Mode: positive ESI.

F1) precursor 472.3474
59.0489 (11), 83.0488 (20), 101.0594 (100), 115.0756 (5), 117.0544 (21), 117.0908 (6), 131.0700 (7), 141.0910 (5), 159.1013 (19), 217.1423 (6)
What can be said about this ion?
Best ion formula, uncertain: C22H50NO9+. Retention 9.7 min.
Fragment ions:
- m/z 59.0489 C3H7O+
- m/z 83.0488 C5H7O+
- m/z 101.0594 C5H9O2+
- m/z 115.0756 C6H11O2+
- m/z 117.0544 C5H9O3+
- m/z 117.0908 C6H13O2+
- m/z 131.0700 C6H11O3+
- m/z 141.0910 C8H13O2+
- m/z 159.1013 C8H15O3+
- m/z 217.1423 C11H21O4+

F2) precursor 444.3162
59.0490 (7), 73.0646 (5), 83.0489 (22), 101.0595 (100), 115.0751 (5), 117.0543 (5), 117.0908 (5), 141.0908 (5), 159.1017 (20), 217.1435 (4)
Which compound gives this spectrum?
C20H46NO9+; most likely C20H42O9 as [M+NH4]+. No structure assigned. Likely class: Organooxygen compounds. Retention 9.5 min.
Fragment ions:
- m/z 59.0490 C3H7O+
- m/z 73.0646 C4H9O+
- m/z 83.0489 C5H7O+
- m/z 101.0595 C5H9O2+
- m/z 115.0751 C6H11O2+
- m/z 117.0543 C5H9O3+
- m/z 117.0908 C6H13O2+
- m/z 141.0908 C8H13O2+
- m/z 159.1017 C8H15O3+
- m/z 217.1435 C11H21O4+

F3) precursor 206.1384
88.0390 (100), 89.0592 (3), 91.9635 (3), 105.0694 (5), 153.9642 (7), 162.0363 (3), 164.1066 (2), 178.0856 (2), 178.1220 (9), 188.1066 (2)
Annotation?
C9H20NO4+; most likely C9H19NO4 as [M+H]+. No structure assigned. Likely class: Carboxylic acids and derivatives. Retention 7.7 min.
Fragment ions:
- m/z 88.0390 C3H6NO2+ (C6H14O2 lost)
- m/z 105.0694 C8H9+ (CH11NO4 lost)

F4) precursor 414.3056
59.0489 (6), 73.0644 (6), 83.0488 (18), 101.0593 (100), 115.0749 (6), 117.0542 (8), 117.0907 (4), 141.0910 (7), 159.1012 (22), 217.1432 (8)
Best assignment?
Best ion formula, uncertain: C19H44NO8+. Retention 8.2 min.
Fragment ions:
- m/z 59.0489 C3H7O+
- m/z 73.0644 C4H9O+
- m/z 83.0488 C5H7O+
- m/z 101.0593 C5H9O2+
- m/z 115.0749 C6H11O2+
- m/z 117.0542 C5H9O3+
- m/z 117.0907 C6H13O2+
- m/z 141.0910 C8H13O2+
- m/z 159.1012 C8H15O3+
- m/z 217.1432 C11H21O4+ (C8H23NO4 lost)

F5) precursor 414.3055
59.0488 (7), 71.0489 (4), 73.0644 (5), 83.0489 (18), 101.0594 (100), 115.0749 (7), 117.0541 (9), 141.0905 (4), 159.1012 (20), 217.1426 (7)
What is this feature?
Best ion formula, uncertain: C19H44NO8+. Retention 8.4 min.
Fragment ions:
- m/z 59.0488 C3H7O+
- m/z 71.0489 C4H7O+
- m/z 73.0644 C4H9O+
- m/z 83.0489 C5H7O+
- m/z 101.0594 C5H9O2+
- m/z 115.0749 C6H11O2+
- m/z 117.0541 C5H9O3+
- m/z 141.0905 C8H13O2+
- m/z 159.1012 C8H15O3+
- m/z 217.1426 C11H21O4+ (C8H23NO4 lost)

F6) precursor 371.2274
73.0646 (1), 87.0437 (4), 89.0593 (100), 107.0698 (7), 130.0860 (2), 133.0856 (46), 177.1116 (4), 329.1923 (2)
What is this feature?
[M+H]+ of C16H34O9, probably Octaethylene glycol, OCCOCCOCCOCCOCCOCCOCCOCCO. Likely class: Organooxygen compounds. Retention 5.2 min.
Chance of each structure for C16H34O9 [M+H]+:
- Octaethylene glycol, OCCOCCOCCOCCOCCOCCOCCOCCO (0.78)
- none of these (0.22)
Fragment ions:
- m/z 87.0437 C4H7O2+
- m/z 89.0593 C4H9O2+ (*CCOCCO)
- m/z 107.0698 C4H11O3+ (*OCCOCCO)
- m/z 133.0856 C6H13O3+ (*CCOCCOCCO)

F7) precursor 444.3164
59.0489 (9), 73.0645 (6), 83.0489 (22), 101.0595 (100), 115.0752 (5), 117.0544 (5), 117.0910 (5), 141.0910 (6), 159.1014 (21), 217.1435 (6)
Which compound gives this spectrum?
C20H46NO9+; most likely C20H42O9 as [M+NH4]+. No structure assigned. Likely class: Organooxygen compounds. Retention 9.6 min.
Fragment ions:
- m/z 59.0489 C3H7O+
- m/z 73.0645 C4H9O+
- m/z 83.0489 C5H7O+
- m/z 101.0595 C5H9O2+
- m/z 115.0752 C6H11O2+
- m/z 117.0544 C5H9O3+
- m/z 117.0910 C6H13O2+
- m/z 141.0910 C8H13O2+
- m/z 159.1014 C8H15O3+
- m/z 217.1435 C11H21O4+

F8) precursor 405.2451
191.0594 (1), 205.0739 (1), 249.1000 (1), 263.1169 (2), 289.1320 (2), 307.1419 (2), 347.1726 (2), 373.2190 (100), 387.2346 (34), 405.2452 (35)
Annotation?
Neutral losses: H2O to 387.2346, CH4O to 373.2190. Formula candidates: C24H37O3S+, score 0.30. Retention 9.3 min.

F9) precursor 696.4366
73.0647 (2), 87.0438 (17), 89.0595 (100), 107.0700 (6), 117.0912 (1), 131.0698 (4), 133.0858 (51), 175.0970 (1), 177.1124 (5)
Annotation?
[M+NH4]+ of C30H62O16, probably HO-PEG15-OH, OCCOCCOCCOCCOCCOCCOCCOCCOCCOCCOCCOCCOCCOCCOCCO. Likely class: Organooxygen compounds. Retention 7.8 min.
Chance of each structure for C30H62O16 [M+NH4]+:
- HO-PEG15-OH, OCCOCCOCCOCCOCCOCCOCCOCCOCCOCCOCCOCCOCCOCCOCCO (0.89)
- none of these (0.11)
Fragment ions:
- m/z 87.0438 C4H7O2+
- m/z 89.0595 C4H9O2+ (*CCOCCO)
- m/z 107.0700 C4H11O3+ (*OCCOCCO)
- m/z 131.0698 C6H11O3+
- m/z 133.0858 C6H13O3+ (*CCOCCOCCO)
- m/z 177.1124 C8H17O4+ (*CCOCCOCCOCCO)

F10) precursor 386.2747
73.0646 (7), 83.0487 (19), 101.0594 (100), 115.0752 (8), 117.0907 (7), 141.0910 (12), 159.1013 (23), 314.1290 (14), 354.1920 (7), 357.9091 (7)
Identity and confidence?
Low-mass fragments fit 159.1013 C8H15O3+, 141.0910 C8H13O2+, 117.0907 C6H13O2+, 115.0752 C6H11O2+, 101.0594 C5H9O2+, 83.0487 C5H7O+, 73.0646 C4H9O+. Retention 8.2 min.

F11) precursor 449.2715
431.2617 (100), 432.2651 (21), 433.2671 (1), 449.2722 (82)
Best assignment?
C20H42NaO9+; most likely C20H42O9 as [M+Na]+. No structure assigned. Likely class: Organooxygen compounds. Another ion of the same compound would help confirm this. Retention 9.6 min.
Fragment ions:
- m/z 431.2617 C20H40NaO8+ (H2O lost)
- m/z 449.2722 C20H42NaO9+ (precursor)

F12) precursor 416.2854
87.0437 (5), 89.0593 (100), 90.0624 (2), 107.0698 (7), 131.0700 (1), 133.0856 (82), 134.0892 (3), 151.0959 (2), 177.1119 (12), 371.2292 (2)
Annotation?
C18H42NO9+; most likely C18H38O9 as [M+NH4]+. No structure assigned. Likely class: Organooxygen compounds. Retention 5.1 min.
Chance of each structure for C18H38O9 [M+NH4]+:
- 3,6,9,12,15,18,21,24-octaoxahexacosan-1-ol, CCOCCOCCOCCOCCOCCOCCOCCOCCO (0.41)
- none of these (0.59)
Fragment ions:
- m/z 87.0437 C4H7O2+
- m/z 89.0593 C4H9O2+
- m/z 107.0698 C4H11O3+
- m/z 133.0856 C6H13O3+
- m/z 177.1119 C8H17O4+

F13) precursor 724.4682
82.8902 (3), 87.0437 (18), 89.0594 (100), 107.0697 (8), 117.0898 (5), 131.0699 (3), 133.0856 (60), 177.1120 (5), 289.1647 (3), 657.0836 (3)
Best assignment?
Best ion formula, uncertain: C32H70NO16+. Retention 7.8 min.
Chance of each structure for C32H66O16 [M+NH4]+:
- OCCOCCOCCOCCOCCOCCOCCOCCCCOCCOCCOCCOCCOCCOCCOCCO (in silico) (0.11)
- CCOCCOCCOCCOCCOCCOCCOCCOCCOCCOCCOCCOCCOCCOCCOCCO (0.04)
- none of these (0.85)
Fragment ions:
- m/z 87.0437 C4H7O2+
- m/z 89.0594 C4H9O2+
- m/z 107.0697 C4H11O3+
- m/z 117.0898 C6H13O2+
- m/z 133.0856 C6H13O3+
- m/z 177.1120 C8H17O4+

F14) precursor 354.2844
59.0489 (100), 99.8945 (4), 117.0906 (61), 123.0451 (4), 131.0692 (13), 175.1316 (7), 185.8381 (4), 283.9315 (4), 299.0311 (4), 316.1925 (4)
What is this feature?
Best ion formula, uncertain: C17H40NO6+. This scan alone may not settle the call. Retention 8.6 min.
Fragment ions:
- m/z 59.0489 C3H7O+
- m/z 117.0906 C6H13O2+
- m/z 131.0692 C6H11O3+
- m/z 175.1316 C9H19O3+ (C8H21NO3 lost)

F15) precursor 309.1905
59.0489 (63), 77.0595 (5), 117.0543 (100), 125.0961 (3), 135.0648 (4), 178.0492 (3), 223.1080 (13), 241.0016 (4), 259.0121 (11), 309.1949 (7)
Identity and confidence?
C14H29O7+; most likely C14H28O7 as [M+H]+. No structure assigned. Retention 7.6 min.
Chance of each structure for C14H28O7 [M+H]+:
- CC(CO)OCC(C)OCC(C)OCC(C)OCC(=O)O (0.15)
- CC(O)COC(C)COC(C)COC(C)COC(=O)CO (in silico) (0.03)
- none of these (0.82)
Fragment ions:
- m/z 59.0489 C3H7O+
- m/z 77.0595 C3H9O2+
- m/z 117.0543 C5H9O3+ (C9H20O4 lost)
- m/z 135.0648 C5H11O4+ (C9H18O3 lost)

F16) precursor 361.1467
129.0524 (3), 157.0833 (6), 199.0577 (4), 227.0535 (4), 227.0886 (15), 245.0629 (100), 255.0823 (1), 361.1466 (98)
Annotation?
C14H26NaO9+; most likely C14H26O9 as [M+Na]+. No structure assigned. Retention 5.2 min.
Fragment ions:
- m/z 157.0833 C6H14NaO3+
- m/z 227.0886 C9H16NaO5+ (C5H10O4 lost)
- m/z 245.0629 C8H14NaO7+ (C6H12O2 lost)
- m/z 361.1466 C14H26NaO9+ (precursor)

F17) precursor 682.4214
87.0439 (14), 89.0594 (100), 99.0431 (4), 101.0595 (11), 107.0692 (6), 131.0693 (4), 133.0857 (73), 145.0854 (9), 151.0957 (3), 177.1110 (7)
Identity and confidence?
C29H64NO16+; most likely C29H60O16 as [M+NH4]+. No structure assigned. Retention 7.1 min.
Chance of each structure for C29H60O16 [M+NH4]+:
- OCCOCCOCCOCCOCCOCCOCCOCC(O)COCCOCCOCCOCCOCCOCCO (in silico) (0.09)
- COC(O)COCCOCCOCCOCCOCCOCCOCCOCCOCCOCCOCCOCCOCCO (0.05)
- OCCOCCOCCOCCOCCOCCOCC(O)CC(O)COCCOCCOCCOCCOCCOCCO (in silico) (0.03)
- none of these (0.83)
Fragment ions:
- m/z 87.0439 C4H7O2+
- m/z 89.0594 C4H9O2+
- m/z 101.0595 C5H9O2+
- m/z 107.0692 C4H11O3+
- m/z 131.0693 C6H11O3+
- m/z 133.0857 C6H13O3+
- m/z 145.0854 C7H13O3+
- m/z 177.1110 C8H17O4+

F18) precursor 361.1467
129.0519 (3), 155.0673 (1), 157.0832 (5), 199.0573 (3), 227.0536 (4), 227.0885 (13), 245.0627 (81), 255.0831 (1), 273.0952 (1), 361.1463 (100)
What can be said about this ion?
C14H26NaO9+; most likely C14H26O9 as [M+Na]+. No structure assigned. Retention 5.0 min.
Fragment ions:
- m/z 157.0832 C6H14NaO3+
- m/z 227.0885 C9H16NaO5+ (C5H10O4 lost)
- m/z 245.0627 C8H14NaO7+ (C6H12O2 lost)
- m/z 361.1463 C14H26NaO9+ (precursor)

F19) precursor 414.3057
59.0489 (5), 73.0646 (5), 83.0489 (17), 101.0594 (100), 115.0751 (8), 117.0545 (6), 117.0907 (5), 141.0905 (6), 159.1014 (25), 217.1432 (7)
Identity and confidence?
Best ion formula, uncertain: C19H44NO8+. Retention 8.1 min.
Fragment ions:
- m/z 59.0489 C3H7O+
- m/z 73.0646 C4H9O+
- m/z 83.0489 C5H7O+
- m/z 101.0594 C5H9O2+
- m/z 115.0751 C6H11O2+
- m/z 117.0545 C5H9O3+
- m/z 117.0907 C6H13O2+
- m/z 141.0905 C8H13O2+
- m/z 159.1014 C8H15O3+
- m/z 217.1432 C11H21O4+ (C8H23NO4 lost)

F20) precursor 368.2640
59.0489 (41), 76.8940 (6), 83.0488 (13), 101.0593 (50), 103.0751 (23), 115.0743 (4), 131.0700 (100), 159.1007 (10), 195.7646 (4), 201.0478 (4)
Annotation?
C17H38NO7+; most likely C17H34O7 as [M+NH4]+. No structure assigned. Retention 8.8 min.
Fragment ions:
- m/z 59.0489 C3H7O+
- m/z 83.0488 C5H7O+
- m/z 101.0593 C5H9O2+
- m/z 103.0751 C5H11O2+
- m/z 115.0743 C6H11O2+
- m/z 131.0700 C6H11O3+
- m/z 159.1007 C8H15O3+

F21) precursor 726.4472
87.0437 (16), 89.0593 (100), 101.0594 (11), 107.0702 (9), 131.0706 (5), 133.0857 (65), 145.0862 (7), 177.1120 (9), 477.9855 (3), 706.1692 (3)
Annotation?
C31H68NO17+; most likely C31H64O17 as [M+NH4]+. No structure assigned. Likely class: Glycerolipids. Retention 7.4 min.
Chance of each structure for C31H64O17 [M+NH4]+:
- OCCOCCOCCOCCOCCOCCOCCOCC(O)COCCOCCOCCOCCOCCOCCOCCO (in silico) (0.07)
- OCCOCCOCCOCCOCCOCCOCCOCCOCC(O)COCCOCCOCCOCCOCCOCCO (in silico) (0.03)
- none of these (0.90)
Fragment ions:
- m/z 87.0437 C4H7O2+
- m/z 89.0593 C4H9O2+
- m/z 101.0594 C5H9O2+
- m/z 107.0702 C4H11O3+
- m/z 131.0706 C6H11O3+
- m/z 133.0857 C6H13O3+
- m/z 145.0862 C7H13O3+
- m/z 177.1120 C8H17O4+

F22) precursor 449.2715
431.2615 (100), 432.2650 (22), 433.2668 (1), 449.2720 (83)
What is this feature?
C20H42NaO9+; most likely C20H42O9 as [M+Na]+. No structure assigned. Likely class: Organooxygen compounds. Another ion of the same compound would help confirm this. Retention 9.7 min.
Fragment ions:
- m/z 431.2615 C20H40NaO8+ (H2O lost)
- m/z 449.2720 C20H42NaO9+ (precursor)

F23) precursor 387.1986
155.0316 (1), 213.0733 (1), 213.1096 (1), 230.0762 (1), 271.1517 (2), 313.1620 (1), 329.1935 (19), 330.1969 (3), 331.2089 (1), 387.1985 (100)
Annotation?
Best ion formula, uncertain: C17H32NaO8+. Retention 9.4 min.
Fragment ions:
- m/z 155.0316 C5H8NaO4+
- m/z 213.0733 C8H14NaO5+ (C9H18O3 lost)
- m/z 271.1517 C12H24NaO5+ (C5H8O3 lost)
- m/z 329.1935 C15H30NaO6+ (C2H2O2 lost)
- m/z 331.2089 C15H32NaO6+ (C2O2 lost)
- m/z 387.1985 C17H32NaO8+ (precursor)

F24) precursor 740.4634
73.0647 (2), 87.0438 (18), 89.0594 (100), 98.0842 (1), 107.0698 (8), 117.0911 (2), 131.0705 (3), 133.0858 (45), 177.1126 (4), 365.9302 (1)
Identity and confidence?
[M+NH4]+ of C32H66O17, probably HO-PEG16-OH, OCCOCCOCCOCCOCCOCCOCCOCCOCCOCCOCCOCCOCCOCCOCCOCCO. Likely class: Organooxygen compounds. Retention 8.0 min.
Chance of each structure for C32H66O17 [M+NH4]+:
- HO-PEG16-OH, OCCOCCOCCOCCOCCOCCOCCOCCOCCOCCOCCOCCOCCOCCOCCOCCO (0.84)
- none of these (0.16)
Fragment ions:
- m/z 87.0438 C4H7O2+
- m/z 89.0594 C4H9O2+ (*CCOCCO)
- m/z 107.0698 C4H11O3+ (*OCCOCCO)
- m/z 133.0858 C6H13O3+ (*CCOCCOCCO)
- m/z 177.1126 C8H17O4+ (*CCOCCOCCOCCO)

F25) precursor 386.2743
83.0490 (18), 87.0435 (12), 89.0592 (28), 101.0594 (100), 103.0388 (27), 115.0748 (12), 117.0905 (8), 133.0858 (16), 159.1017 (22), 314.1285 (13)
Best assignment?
Best ion formula, uncertain: C17H40NO8+. This spectrum alone may not be enough to confirm it. Retention 8.2 min.
Chance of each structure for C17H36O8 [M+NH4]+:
- pentaerythritol propoxylate (5/4 PO/OH), CC(O)COCC(COCC(C)O)(COCC(C)O)COCC(C)O (0.11)
- OCCCOCC(COCCCO)(COCCCO)COCCCO (0.09)
- none of these (0.80)
Fragment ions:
- m/z 83.0490 C5H7O+
- m/z 87.0435 C4H7O2+
- m/z 89.0592 C4H9O2+
- m/z 101.0594 C5H9O2+
- m/z 103.0388 C4H7O3+
- m/z 115.0748 C6H11O2+
- m/z 117.0905 C6H13O2+
- m/z 133.0858 C6H13O3+
- m/z 159.1017 C8H15O3+

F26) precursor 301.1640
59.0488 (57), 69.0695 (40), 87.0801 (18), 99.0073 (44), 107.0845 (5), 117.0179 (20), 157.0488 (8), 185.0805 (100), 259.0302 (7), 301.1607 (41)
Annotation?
Best ion formula, uncertain: C15H25O6+. Retention 9.3 min.
Fragment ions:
- m/z 59.0488 C3H7O+
- m/z 69.0695 C5H9+
- m/z 87.0801 C5H11O+
- m/z 99.0073 C4H3O3+
- m/z 107.0845 C8H11+ (C7H14O6 lost)
- m/z 117.0179 C4H5O4+ (C11H20O2 lost)
- m/z 157.0488 C7H9O4+ (C8H16O2 lost)
- m/z 185.0805 C9H13O4+ (C6H12O2 lost)
- m/z 301.1607 C15H25O6+ (precursor)

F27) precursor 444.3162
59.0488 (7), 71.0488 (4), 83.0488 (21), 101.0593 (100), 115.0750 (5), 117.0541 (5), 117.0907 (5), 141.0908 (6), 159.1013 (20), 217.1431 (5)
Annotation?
C20H46NO9+; most likely C20H42O9 as [M+NH4]+. No structure assigned. Likely class: Organooxygen compounds. Retention 9.7 min.
Fragment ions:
- m/z 59.0488 C3H7O+
- m/z 71.0488 C4H7O+
- m/z 83.0488 C5H7O+
- m/z 101.0593 C5H9O2+
- m/z 115.0750 C6H11O2+
- m/z 117.0541 C5H9O3+
- m/z 117.0907 C6H13O2+
- m/z 141.0908 C8H13O2+
- m/z 159.1013 C8H15O3+
- m/z 217.1431 C11H21O4+

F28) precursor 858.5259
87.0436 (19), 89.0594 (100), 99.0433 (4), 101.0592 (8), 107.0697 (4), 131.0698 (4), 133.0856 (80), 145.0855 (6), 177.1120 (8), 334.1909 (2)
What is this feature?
Best ion formula, uncertain: C37H80NO20+. Retention 8.1 min.
Fragment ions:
- m/z 87.0436 C4H7O2+
- m/z 89.0594 C4H9O2+
- m/z 101.0592 C5H9O2+
- m/z 107.0697 C4H11O3+
- m/z 131.0698 C6H11O3+
- m/z 133.0856 C6H13O3+
- m/z 145.0855 C7H13O3+
- m/z 177.1120 C8H17O4+

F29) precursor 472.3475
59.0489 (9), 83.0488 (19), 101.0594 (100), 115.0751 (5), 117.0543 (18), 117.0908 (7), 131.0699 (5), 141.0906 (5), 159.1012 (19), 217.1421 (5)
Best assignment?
Best ion formula, uncertain: C22H50NO9+. Retention 9.6 min.
Fragment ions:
- m/z 59.0489 C3H7O+
- m/z 83.0488 C5H7O+
- m/z 101.0594 C5H9O2+
- m/z 115.0751 C6H11O2+
- m/z 117.0543 C5H9O3+
- m/z 117.0908 C6H13O2+
- m/z 131.0699 C6H11O3+
- m/z 141.0906 C8H13O2+
- m/z 159.1012 C8H15O3+
- m/z 217.1421 C11H21O4+

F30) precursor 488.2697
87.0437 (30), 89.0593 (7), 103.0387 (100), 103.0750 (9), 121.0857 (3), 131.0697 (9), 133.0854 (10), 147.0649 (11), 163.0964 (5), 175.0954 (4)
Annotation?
C20H42NO12+; most likely C20H38O12 as [M+NH4]+. No structure assigned. Likely class: Carboxylic acids and derivatives. Retention 5.9 min.
Chance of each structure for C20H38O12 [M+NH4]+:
- CCOC(=O)COCCOCCOCCOCCOCCOCCOCCOCC(=O)O (in silico) (0.15)
- COC(=O)CCOCCOCCOCCOCCOCCOCCOCCOCC(=O)O (0.13)
- COC(=O)COCCOCCOCCOCCOCCOCCOCCOCC(=O)OC (0.04)
- CC(=O)OCCOCCOCCOCCOCCOCCOCCOCCOCC(=O)O (0.03)
- none of these (0.65)
Fragment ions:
- m/z 87.0437 C4H7O2+
- m/z 89.0593 C4H9O2+
- m/z 103.0387 C4H7O3+
- m/z 103.0750 C5H11O2+
- m/z 131.0697 C6H11O3+
- m/z 133.0854 C6H13O3+
- m/z 147.0649 C6H11O4+
- m/z 163.0964 C7H15O4+
- m/z 175.0954 C8H15O4+

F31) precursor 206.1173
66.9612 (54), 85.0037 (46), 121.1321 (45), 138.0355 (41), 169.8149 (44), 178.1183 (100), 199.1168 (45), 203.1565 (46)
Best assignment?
Best ion formula, uncertain: C12H16NO2+. Retention 9.4 min.

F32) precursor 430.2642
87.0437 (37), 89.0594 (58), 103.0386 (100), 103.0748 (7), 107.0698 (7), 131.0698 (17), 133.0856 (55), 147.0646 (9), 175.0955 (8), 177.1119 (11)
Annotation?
[M+NH4]+ of C18H36O10; best candidate, uncertain: CCOC(=O)COCCOCCOCCOCCOCCOCCOCCO. Likely class: Carboxylic acids and derivatives. Retention 5.2 min.
Chance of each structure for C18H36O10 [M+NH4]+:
- CCOC(=O)COCCOCCOCCOCCOCCOCCOCCO (0.70)
- COC(=O)CCOCCOCCOCCOCCOCCOCCOCCO (0.05)
- none of these (0.25)
Fragment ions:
- m/z 87.0437 C4H7O2+
- m/z 89.0594 C4H9O2+
- m/z 103.0386 C4H7O3+
- m/z 103.0748 C5H11O2+
- m/z 107.0698 C4H11O3+
- m/z 131.0698 C6H11O3+
- m/z 133.0856 C6H13O3+
- m/z 147.0646 C6H11O4+
- m/z 175.0955 C8H15O4+
- m/z 177.1119 C8H17O4+

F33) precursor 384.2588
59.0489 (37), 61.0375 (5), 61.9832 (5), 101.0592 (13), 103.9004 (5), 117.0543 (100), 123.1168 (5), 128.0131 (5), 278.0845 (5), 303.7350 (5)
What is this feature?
C17H38NO8+; most likely C17H34O8 as [M+NH4]+. No structure assigned. Retention 9.2 min.
Chance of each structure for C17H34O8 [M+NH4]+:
- CCCCOCCOCCOCCOCCOCCOCC(=O)OC (0.15)
- none of these (0.85)
Fragment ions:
- m/z 59.0489 C3H7O+
- m/z 101.0592 C5H9O2+
- m/z 117.0543 C5H9O3+
- m/z 123.1168 C9H15+

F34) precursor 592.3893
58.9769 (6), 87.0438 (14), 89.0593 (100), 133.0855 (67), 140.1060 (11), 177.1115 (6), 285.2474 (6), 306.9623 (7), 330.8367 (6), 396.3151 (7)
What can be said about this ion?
C26H58NO13+; most likely C26H54O13 as [M+NH4]+. No structure assigned. Likely class: Organooxygen compounds. This scan alone may not settle the call. Retention 6.9 min.
Chance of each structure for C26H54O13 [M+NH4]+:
- CCOCCOCCOCCOCCOCCOCCOCCOCCOCCOCCOCCOCCO (0.30)
- OCCOCCOCCOCCOCCOCCCCOCCOCCOCCOCCOCCOCCO (0.04)
- none of these (0.66)
Fragment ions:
- m/z 87.0438 C4H7O2+
- m/z 89.0593 C4H9O2+
- m/z 133.0855 C6H13O3+
- m/z 177.1115 C8H17O4+

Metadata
Source given for the study: environmental samples
MS platform: Q Exactive
Preparation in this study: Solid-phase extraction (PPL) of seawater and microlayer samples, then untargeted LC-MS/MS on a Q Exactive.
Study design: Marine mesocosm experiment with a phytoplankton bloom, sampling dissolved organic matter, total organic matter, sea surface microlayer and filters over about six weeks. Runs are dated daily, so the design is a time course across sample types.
Sample: setting: seaspray mesocosm; extract: solid-phase extraction (PPL); material: filter
Title: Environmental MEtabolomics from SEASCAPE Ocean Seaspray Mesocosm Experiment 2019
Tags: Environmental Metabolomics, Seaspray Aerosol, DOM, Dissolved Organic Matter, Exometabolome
